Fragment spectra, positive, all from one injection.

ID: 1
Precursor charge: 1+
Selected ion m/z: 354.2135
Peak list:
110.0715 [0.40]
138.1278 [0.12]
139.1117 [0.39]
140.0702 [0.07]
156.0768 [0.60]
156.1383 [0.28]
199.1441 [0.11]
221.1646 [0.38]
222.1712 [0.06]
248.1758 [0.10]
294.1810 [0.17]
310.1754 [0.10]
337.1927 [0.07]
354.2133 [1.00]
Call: Precursor loses C5H8O4 to 222.1712. Tentative composition C16H28N5O4+. (p = 0.63). tR 59 s.

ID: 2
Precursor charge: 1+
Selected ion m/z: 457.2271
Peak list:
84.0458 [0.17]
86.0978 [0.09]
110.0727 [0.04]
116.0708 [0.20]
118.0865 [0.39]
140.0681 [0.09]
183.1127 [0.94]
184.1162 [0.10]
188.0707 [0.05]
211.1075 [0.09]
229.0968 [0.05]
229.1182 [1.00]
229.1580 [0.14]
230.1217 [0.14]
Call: Peaks explained: 229.1182 C10H17N2O4+, 183.1127 C9H15N2O2+, 118.0865 C5H12NO2+. Tentative composition C20H33N4O8+. (p = 0.79). tR 60 s.

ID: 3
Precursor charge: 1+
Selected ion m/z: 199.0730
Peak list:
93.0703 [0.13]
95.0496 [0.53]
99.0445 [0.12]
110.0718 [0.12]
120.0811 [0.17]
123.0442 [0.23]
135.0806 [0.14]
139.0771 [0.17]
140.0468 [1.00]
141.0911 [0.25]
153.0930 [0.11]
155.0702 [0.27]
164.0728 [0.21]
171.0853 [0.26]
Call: By mass alone: 135.0806 C9H11O+, 123.0442 C7H7O2+, 120.0811 C8H10N+, 95.0496 C6H7O+, 93.0703 C7H9+. No formula scored well. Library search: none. tR 60 s.

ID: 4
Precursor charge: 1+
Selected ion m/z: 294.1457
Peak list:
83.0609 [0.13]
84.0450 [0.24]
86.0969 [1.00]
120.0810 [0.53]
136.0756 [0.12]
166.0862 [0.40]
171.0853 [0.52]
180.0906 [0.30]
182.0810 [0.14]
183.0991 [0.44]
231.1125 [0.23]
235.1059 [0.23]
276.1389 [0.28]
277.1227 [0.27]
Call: Fragments: 166.0862 C9H12NO2+, 120.0810 C8H10N+, 86.0969 C5H12N+. Tentatively Gln-Phe, NC(=O)CCC(N)C(=O)NC(Cc1ccccc1)C(=O)O or a related isomer (C14H19N3O4, [M+H]+). Class: Carboxylic acids and derivatives. (p = 0.51). tR 60 s.
Candidates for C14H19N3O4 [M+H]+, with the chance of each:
Gln-Phe, NC(=O)CCC(N)C(=O)NC(Cc1ccccc1)C(=O)O, p=0.38
other, p=0.62

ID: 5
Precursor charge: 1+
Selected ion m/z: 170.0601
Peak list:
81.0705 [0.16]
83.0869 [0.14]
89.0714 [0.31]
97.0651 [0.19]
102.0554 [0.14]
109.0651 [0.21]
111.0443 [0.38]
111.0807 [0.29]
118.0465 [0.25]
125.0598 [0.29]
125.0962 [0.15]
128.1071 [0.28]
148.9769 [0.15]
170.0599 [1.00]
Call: Composition C11H8NO+; not identified further. Another ion of the same compound would help confirm this. Much of the strong signal is not assigned to this ion. tR 61 s.

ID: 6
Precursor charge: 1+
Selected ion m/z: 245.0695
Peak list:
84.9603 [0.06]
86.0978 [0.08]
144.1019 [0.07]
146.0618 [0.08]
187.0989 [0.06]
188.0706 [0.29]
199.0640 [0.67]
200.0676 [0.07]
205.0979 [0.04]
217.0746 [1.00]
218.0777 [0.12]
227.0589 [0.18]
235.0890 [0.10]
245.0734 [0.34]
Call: Reads as metal adduct ion. (p = 0.85). tR 62 s.

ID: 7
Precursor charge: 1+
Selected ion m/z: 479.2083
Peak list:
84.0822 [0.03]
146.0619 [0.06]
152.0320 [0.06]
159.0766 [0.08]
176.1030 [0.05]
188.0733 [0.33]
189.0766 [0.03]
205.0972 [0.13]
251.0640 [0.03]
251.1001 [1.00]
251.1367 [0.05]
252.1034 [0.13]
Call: Assigned ions: 205.0972 C11H13N2O2+, 176.1030 C6H14N3O3+, 159.0766 C6H11N2O3+, 152.0320 C5H7NNaO3+. Tentative composition C20H32N4NaO8+. (p = 0.50). tR 62 s.

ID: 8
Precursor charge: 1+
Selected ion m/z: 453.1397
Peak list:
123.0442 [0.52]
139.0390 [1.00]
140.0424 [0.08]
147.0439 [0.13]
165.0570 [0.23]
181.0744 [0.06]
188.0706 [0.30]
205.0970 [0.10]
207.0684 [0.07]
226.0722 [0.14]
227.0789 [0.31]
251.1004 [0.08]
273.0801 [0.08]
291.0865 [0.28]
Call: Precursor loses C6H10O5 to 291.0865. C21H25O11+; most likely C21H24O11 as [M+H]+. No structure assigned. Class: Flavonoids. This scan alone may not settle the call. (p = 0.83). tR 63 s.
Candidates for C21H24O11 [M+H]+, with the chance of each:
Catechin-5-O-glucoside, OCC1OC(Oc2cc(O)cc3c2CC(O)C(c2ccc(O)c(O)c2)O3)C(O)C(O)C1O, p=0.16
Catechin 7-O-glucopyranoside, OCC1OC(Oc2cc(O)c3c(c2)OC(c2ccc(O)c(O)c2)C(O)C3)C(O)C(O)C1O, p=0.15
Catechin 3-O-glucose, OCC1OC(OC2Cc3c(O)cc(O)cc3OC2c2ccc(O)c(O)c2)C(O)C(O)C1O, p=0.06
OCC1OC(CO)(OC2Cc3c(O)cc(O)cc3OC2c2ccc(O)c(O)c2)C(O)C1O, p=0.04
Catechin 3'-glucoside, OCC1OC(Oc2cc(C3Oc4cc(O)cc(O)c4CC3O)ccc2O)C(O)C(O)C1O, p=0.04
other, p=0.55

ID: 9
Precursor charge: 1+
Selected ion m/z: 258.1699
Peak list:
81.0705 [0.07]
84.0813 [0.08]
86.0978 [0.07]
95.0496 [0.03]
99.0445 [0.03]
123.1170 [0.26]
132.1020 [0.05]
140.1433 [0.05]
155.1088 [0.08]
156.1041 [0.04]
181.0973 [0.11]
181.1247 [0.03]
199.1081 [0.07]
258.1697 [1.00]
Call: Peaks explained: 123.1170 C9H15+, 84.0813 C5H10N+. Tentative composition C13H24NO4+. (p = 0.83). tR 63 s.

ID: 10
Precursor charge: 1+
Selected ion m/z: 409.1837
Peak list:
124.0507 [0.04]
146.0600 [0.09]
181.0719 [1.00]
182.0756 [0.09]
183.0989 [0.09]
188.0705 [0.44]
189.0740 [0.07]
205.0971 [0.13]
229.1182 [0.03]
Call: No formula scored well. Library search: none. tR 63 s.

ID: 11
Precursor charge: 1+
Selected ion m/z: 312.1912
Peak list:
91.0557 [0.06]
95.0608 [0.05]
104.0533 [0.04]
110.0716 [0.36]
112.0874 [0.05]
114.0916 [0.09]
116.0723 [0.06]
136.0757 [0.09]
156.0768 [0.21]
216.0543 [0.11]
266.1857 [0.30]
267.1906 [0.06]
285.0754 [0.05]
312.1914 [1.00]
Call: Precursor loses CH2O2 to 266.1857. C15H26N3O4+; most likely C15H25N3O4 as [M+H]+. No structure assigned. Class: Carboxylic acids and derivatives. (p = 0.74). tR 64 s.

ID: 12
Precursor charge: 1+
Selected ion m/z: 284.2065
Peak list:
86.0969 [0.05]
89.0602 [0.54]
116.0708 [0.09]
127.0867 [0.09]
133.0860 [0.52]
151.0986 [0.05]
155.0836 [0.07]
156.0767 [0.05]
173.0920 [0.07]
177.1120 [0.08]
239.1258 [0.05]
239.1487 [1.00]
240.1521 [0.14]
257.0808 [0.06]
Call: Precursor loses C2H7N to 239.1487. Fragments: 239.1487 C10H23O6+, 133.0860 C6H13O3+, 89.0602 C4H9O2+. [M+NH4]+ of C12H26O6; best candidate, uncertain: 3,6,9,12,15-Pentaoxaheptadecan-1-ol, CCOCCOCCOCCOCCOCCO. (p = 0.52). tR 65 s.
Candidates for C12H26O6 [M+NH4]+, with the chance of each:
3,6,9,12,15-Pentaoxaheptadecan-1-ol, CCOCCOCCOCCOCCOCCO, p=0.52
other, p=0.48

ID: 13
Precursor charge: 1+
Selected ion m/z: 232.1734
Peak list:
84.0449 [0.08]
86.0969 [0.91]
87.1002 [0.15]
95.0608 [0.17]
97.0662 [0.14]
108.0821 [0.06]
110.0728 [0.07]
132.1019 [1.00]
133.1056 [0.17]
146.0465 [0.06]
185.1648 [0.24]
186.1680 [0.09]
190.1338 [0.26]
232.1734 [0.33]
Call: C11H23N2O3+; most likely C11H22N2O3 as [M+H]+. No structure assigned. What was isolated is the M+1 isotope of that ion. (p = 0.93). tR 65 s.

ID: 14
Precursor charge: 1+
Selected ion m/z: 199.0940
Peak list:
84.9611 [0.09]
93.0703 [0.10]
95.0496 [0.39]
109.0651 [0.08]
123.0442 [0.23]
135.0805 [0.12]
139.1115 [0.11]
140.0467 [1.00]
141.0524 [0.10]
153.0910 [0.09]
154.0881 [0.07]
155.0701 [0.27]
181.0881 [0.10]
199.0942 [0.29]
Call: Composition C8H16NaO4+; not identified further. Another ion of the same compound would help confirm this. Much of the strong signal is not assigned to this ion. tR 67 s.

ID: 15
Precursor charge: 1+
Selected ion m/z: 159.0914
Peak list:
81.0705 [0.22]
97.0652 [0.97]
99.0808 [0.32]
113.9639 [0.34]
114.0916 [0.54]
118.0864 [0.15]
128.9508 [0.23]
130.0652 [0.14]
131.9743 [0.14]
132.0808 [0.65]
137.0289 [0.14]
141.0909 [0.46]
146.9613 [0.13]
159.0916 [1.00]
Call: Precursor loses HCN to 132.0808. Tentative composition C10H11N2+. This scan alone may not settle the call. Much of the strong signal is not assigned to this ion. tR 68 s.

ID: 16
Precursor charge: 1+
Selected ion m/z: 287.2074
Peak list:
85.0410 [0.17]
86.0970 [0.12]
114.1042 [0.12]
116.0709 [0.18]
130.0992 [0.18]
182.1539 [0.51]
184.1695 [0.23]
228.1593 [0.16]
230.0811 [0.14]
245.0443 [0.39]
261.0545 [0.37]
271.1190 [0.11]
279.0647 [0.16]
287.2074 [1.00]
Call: By mass alone: 116.0709 C5H10NO2+, 86.0970 C5H12N+. No formula scored well. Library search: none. tR 68 s.

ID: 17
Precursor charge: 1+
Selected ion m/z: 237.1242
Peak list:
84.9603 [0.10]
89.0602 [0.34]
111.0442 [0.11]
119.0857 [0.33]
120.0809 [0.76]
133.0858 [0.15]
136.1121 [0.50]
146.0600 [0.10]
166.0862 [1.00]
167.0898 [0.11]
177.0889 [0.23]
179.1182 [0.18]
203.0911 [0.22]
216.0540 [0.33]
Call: Precursor loses C3H9NO2 to 146.0600. Tentatively Ala-phe, CC(N)C(=O)NC(Cc1ccccc1)C(=O)O or a related isomer (C12H16N2O3, [M+H]+). (p = 0.58). tR 68 s.
Candidates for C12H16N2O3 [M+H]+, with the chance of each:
Ala-phe, CC(N)C(=O)NC(Cc1ccccc1)C(=O)O, p=0.32
beta-Ala-Phe, NCCC(=O)NC(Cc1ccccc1)C(=O)O, p=0.24
other, p=0.44

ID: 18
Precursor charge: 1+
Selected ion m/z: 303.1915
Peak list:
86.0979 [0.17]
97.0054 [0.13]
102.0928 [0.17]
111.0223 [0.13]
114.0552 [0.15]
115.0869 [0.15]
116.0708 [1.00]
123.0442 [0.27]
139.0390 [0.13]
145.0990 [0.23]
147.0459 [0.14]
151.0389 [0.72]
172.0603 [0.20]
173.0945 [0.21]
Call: C14H27N2O5+; most likely C14H26N2O5 as [M+H]+. No structure assigned. This scan alone may not settle the call. (p = 0.90). tR 69 s.
Candidates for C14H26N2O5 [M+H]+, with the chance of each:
9-[[(1S)-4-amino-1-carboxybutyl]amino]-9-oxononanoic acid, NCCCC(NC(=O)CCCCCCCC(=O)O)C(=O)O, p=0.26
other, p=0.74

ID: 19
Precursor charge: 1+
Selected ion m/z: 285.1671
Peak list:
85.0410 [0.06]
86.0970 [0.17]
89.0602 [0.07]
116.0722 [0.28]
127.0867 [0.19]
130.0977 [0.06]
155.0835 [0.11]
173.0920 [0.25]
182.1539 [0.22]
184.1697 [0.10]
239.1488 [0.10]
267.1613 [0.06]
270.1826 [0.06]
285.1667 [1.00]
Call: By mass alone: 127.0867 C6H11N2O+, 89.0602 C4H9O2+, 86.0970 C5H12N+. No formula scored well. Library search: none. tR 71 s.

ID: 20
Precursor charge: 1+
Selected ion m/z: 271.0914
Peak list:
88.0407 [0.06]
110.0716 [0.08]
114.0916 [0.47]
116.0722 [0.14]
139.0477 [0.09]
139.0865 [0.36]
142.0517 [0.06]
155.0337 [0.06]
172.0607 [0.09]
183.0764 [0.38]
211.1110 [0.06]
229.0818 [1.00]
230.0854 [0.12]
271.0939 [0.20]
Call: Precursor loses C2H2O to 229.0818. Tentatively Tetrahydrouridine, O=C1NC(O)CCN1C1OC(CO)C(O)C1O or a related isomer (C9H16N2O6, [M+Na]+). This scan alone may not settle the call. (p = 0.53). tR 72 s.
Candidates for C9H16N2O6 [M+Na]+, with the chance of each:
Tetrahydrouridine, O=C1NC(O)CCN1C1OC(CO)C(O)C1O, p=0.35
other, p=0.65

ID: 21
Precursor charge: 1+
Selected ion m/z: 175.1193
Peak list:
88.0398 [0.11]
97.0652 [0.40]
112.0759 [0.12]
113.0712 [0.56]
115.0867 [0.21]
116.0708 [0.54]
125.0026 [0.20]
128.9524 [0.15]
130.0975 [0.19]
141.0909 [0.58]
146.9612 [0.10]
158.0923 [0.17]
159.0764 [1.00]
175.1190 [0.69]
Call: Precursor loses NH3 to 158.0923, CH3NO to 130.0975. Fragment formulas: 158.0923 C6H12N3O2+, 130.0975 C5H12N3O+, 116.0708 C5H10NO2+, 115.0867 C5H11N2O+, 113.0712 C5H9N2O+, 88.0398 C3H6NO2+. C6H15N4O2+; most likely C6H14N4O2 as [M+H]+. No structure assigned. tR 73 s.

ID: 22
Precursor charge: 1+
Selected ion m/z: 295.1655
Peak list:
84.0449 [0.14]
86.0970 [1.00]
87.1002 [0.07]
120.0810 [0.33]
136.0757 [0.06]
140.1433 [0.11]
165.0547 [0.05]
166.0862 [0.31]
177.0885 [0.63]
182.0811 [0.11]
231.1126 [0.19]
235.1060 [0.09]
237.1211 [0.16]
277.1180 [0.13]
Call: Assigned ions: 120.0810 C8H10N+, 86.0970 C5H12N+. Tentatively H-Leu-Tyr-OH, CC(C)CC(N)C(=O)NC(Cc1ccc(O)cc1)C(=O)O or a related isomer (C15H22N2O4, [M+H]+). (p = 0.53). tR 73 s.
Candidates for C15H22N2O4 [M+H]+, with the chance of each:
H-Leu-Tyr-OH, CC(C)CC(N)C(=O)NC(Cc1ccc(O)cc1)C(=O)O, p=0.53
Ile-Tyr, CCC(C)C(N)C(=O)NC(Cc1ccc(O)cc1)C(=O)O, p=0.11
other, p=0.36

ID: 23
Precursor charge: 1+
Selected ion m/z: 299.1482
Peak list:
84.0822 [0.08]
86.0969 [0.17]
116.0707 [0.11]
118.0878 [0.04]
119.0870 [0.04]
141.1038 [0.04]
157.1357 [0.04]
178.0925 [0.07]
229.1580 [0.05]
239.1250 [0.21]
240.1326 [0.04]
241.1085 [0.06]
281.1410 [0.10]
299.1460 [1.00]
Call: By mass alone: 116.0707 C5H10NO2+, 86.0969 C5H12N+. No formula scored well. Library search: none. tR 74 s.

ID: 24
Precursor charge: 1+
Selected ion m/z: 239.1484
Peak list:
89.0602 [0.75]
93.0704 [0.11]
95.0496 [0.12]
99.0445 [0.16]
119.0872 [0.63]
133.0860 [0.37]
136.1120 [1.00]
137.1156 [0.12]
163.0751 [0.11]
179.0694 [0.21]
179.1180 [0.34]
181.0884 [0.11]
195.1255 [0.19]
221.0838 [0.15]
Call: Composition C10H23O6+; not identified further. This scan alone may not settle the call. Much of the strong signal is not assigned to this ion. tR 74 s.

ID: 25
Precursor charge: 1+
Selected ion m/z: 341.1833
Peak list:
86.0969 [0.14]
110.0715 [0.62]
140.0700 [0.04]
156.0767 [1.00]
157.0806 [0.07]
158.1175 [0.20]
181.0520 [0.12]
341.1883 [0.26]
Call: By mass alone: 156.0767 C6H10N3O2+, 86.0969 C5H12N+. No formula scored well. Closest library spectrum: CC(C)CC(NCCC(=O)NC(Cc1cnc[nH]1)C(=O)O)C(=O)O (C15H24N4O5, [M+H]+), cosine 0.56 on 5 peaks; too weak to name it. tR 75 s.

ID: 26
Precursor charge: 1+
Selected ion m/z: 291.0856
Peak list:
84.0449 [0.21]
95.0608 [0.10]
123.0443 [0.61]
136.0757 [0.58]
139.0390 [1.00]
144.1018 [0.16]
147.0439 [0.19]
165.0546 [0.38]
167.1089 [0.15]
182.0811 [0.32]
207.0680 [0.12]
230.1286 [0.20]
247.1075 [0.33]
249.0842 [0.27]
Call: By mass alone: 136.0757 C8H10NO+, 123.0443 C7H7O2+, 95.0608 C5H7N2+, 84.0449 C4H6NO+. No formula scored well. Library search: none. tR 75 s.

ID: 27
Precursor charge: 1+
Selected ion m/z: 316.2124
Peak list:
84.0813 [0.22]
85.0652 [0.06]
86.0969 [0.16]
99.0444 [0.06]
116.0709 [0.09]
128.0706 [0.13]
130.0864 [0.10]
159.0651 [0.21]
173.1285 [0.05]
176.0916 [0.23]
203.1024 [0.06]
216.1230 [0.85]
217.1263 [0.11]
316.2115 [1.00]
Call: [M+H]+ of C16H29NO5; best candidate, uncertain: COC(=O)CCC(=O)OCCN1C(C)(C)CC(O)CC1(C)C. (p = 0.60). tR 76 s.
Candidates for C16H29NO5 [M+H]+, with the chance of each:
COC(=O)CCC(=O)OCCN1C(C)(C)CC(O)CC1(C)C, p=0.60
C=C(CC(=O)OC)OOCCN1C(C)(C)CC(O)CC1(C)C, p=0.06
COC(=O)CCC(=O)OCCN1C(C)(C)CCC(O)C1(C)C, p=0.03
other, p=0.31

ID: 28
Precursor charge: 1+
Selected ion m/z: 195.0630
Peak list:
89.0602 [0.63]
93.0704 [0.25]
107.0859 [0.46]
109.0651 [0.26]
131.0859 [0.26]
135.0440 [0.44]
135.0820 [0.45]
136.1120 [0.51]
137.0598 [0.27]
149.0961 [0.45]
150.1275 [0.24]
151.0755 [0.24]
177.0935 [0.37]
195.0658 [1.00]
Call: By mass alone: 109.0651 C7H9O+, 93.0704 C7H9+, 89.0602 C4H9O2+. No formula scored well. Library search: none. tR 77 s.

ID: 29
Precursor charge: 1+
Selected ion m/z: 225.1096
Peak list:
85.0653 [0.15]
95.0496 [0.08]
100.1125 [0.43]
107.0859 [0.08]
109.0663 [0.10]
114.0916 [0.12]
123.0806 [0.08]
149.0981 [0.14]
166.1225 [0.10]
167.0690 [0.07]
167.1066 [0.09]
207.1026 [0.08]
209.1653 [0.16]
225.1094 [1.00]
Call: By mass alone: 114.0916 C6H12NO+, 85.0653 C5H9O+. No formula scored well. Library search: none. tR 77 s.

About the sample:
Organism listed for the study: Homo sapiens
Mass spectrometer: Q Exactive
Preparation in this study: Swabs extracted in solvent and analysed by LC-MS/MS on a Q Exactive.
Area: driver
Material: car surface swab
Study: MS Group 3 through 3
